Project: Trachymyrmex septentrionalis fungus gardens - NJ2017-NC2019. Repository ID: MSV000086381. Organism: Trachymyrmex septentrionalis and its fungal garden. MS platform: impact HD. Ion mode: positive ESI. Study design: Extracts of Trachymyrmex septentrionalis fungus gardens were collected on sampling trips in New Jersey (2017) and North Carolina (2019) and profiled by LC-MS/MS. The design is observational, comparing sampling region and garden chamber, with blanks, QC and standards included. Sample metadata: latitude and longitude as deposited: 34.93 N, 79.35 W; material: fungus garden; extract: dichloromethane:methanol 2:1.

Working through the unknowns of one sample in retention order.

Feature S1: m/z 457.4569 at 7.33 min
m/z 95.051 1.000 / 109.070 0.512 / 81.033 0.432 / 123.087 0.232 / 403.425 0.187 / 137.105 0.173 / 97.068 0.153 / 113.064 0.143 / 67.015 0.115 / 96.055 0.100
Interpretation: Neutral losses: 3 H2O to 403.425. By mass alone: 81.033 C5H5O+.

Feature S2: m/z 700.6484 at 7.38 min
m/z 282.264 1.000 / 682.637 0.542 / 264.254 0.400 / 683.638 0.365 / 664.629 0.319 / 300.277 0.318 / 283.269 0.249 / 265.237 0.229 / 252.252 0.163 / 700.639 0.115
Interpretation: Tentative composition C42H86NO6+. This scan alone may not settle the call.

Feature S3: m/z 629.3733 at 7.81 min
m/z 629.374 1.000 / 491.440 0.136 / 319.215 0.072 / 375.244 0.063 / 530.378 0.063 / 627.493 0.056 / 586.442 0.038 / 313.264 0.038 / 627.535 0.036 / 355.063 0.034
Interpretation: Tentative composition C38H55NaO4P+. This ion alone may not settle the call.

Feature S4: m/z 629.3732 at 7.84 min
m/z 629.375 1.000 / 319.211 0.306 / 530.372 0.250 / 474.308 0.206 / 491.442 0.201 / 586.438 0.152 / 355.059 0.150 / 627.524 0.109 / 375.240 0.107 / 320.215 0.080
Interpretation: Tentative composition C38H55NaO4P+. This ion alone may not settle the call.

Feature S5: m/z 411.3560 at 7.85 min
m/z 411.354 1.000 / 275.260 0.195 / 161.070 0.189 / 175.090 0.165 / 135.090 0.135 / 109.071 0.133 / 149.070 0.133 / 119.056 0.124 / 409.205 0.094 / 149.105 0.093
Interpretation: Unassigned.

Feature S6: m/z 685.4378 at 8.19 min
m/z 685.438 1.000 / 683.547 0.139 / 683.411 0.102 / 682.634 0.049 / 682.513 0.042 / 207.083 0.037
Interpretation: Tentative composition C42H63NaO4P+. This ion alone may not settle the call.

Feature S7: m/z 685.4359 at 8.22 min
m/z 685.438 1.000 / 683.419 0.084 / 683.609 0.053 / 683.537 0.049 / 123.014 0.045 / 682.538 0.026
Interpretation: Composition C42H63NaO4P+; not identified further. This ion alone may not settle the call.

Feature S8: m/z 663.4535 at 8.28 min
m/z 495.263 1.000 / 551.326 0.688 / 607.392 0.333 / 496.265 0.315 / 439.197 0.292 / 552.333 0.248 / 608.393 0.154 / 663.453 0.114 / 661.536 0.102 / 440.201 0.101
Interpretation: Tentative composition C42H64O4P+. This scan alone may not settle the call.

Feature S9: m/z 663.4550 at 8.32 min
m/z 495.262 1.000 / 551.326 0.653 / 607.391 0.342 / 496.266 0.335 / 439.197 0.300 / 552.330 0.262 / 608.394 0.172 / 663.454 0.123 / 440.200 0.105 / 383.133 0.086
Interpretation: Composition C42H64O4P+; not identified further. This scan alone may not settle the call.

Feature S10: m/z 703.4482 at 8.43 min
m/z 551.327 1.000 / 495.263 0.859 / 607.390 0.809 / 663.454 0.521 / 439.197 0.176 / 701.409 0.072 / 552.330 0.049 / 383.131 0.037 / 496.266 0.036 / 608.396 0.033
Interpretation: Tentative composition C42H65NaO5P+.
Annotated peaks: 495.263 C28H41NaO4P+; 663.454 C42H64O4P+ (loss of HNaO)

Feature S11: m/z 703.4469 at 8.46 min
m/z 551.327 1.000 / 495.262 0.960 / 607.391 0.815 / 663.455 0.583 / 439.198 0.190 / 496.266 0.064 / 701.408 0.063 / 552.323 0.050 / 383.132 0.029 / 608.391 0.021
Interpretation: Tentative composition C42H65NaO5P+.
Annotated peaks: 495.262 C28H41NaO4P+; 551.327 C32H49NaO4P+; 607.391 C38H56O4P+ (loss of C4H9NaO); 663.455 C42H64O4P+ (loss of HNaO)

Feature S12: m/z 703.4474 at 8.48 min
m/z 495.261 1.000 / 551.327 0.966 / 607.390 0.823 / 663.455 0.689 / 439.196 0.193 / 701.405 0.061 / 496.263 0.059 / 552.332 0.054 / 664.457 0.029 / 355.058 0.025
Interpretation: Tentative composition C42H65NaO5P+.
Annotated peaks: 663.455 C42H64O4P+ (loss of HNaO)

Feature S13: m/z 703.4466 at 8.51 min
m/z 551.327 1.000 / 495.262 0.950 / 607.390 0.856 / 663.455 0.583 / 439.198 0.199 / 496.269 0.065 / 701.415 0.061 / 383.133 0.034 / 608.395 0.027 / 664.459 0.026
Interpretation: Tentative composition C42H65NaO5P+.
Annotated peaks: 495.262 C28H41NaO4P+; 663.455 C42H64O4P+ (loss of HNaO)

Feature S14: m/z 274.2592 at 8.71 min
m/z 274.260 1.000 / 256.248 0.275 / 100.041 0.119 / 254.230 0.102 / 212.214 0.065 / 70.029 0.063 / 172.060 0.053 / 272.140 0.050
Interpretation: Neutral losses: H2O to 256.248. By mass alone: 70.029 C3H4NO+.

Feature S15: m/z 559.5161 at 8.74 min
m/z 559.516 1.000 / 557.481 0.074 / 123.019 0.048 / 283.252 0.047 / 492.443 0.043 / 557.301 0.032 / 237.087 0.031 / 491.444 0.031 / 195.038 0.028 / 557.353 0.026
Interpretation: Reads as inorganic or metal-containing ion. This scan alone may not settle the call.

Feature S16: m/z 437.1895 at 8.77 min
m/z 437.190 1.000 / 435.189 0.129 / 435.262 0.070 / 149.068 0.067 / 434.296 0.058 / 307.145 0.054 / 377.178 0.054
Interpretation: Tentative composition C25H29N2O3S+. This scan alone may not settle the call.

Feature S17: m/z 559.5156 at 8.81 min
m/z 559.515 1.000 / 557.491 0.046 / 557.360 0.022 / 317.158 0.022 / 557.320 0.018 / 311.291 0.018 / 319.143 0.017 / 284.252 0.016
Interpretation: Reads as inorganic or metal-containing ion. This scan alone may not settle the call.

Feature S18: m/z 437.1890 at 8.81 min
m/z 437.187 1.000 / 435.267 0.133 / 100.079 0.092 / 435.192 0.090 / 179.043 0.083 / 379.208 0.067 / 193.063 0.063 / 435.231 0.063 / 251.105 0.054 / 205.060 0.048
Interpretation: Tentative composition C25H29N2O3S+. This scan alone may not settle the call.

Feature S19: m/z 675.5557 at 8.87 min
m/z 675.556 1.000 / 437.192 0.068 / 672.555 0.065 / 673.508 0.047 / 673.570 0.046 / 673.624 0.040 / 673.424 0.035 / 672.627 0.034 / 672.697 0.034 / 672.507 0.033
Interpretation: Reads as inorganic or metal-containing ion.
